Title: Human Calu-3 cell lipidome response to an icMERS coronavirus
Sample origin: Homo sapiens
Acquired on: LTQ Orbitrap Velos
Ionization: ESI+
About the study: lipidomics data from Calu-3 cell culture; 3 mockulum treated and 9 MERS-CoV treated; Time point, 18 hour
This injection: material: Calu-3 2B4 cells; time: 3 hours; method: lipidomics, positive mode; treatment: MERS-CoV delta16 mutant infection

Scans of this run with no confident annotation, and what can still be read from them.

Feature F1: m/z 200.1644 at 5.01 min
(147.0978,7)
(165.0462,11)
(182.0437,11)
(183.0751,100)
The ion is C11H22NO2+. This scan alone may not settle the call. Much of the strong signal is not assigned to this ion.

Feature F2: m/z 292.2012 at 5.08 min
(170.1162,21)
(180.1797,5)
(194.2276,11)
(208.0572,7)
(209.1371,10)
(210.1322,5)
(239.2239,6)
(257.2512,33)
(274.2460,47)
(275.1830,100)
The ion is C16H26N3O2+. This scan alone may not settle the call.

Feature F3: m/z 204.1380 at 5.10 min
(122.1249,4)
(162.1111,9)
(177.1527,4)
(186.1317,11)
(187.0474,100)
Tentative composition C13H18NO+. This scan alone may not settle the call. Much of the strong signal is not assigned to this ion.

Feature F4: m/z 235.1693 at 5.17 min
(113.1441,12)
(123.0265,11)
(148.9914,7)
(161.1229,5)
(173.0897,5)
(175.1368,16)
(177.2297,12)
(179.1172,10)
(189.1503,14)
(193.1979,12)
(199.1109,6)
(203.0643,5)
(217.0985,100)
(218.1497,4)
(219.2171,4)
Tentative composition C15H23O2+. This scan alone may not settle the call. Much of the strong signal is not assigned to this ion.

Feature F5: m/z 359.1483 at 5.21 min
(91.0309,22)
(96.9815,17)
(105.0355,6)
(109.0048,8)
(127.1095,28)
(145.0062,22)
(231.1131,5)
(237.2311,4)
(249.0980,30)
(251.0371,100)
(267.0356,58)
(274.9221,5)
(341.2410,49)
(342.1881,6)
The ion is C20H23O6+. This scan alone may not settle the call. Much of the strong signal is not assigned to this ion.

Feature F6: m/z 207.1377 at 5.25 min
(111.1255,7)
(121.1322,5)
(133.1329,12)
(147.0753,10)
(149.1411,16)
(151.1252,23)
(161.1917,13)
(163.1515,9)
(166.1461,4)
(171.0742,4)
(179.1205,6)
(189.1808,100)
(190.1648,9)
The ion is C13H19O2+. This scan alone may not settle the call. Much of the strong signal is not assigned to this ion.

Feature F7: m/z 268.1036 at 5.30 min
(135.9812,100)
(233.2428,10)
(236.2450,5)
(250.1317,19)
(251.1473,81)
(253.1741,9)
The ion is C10H14N5O4+. This scan alone may not settle the call. Much of the strong signal is not assigned to this ion.

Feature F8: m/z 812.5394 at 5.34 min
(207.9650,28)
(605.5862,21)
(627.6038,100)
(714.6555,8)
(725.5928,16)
Tentative composition C44H79NO10P+. This scan alone may not settle the call.
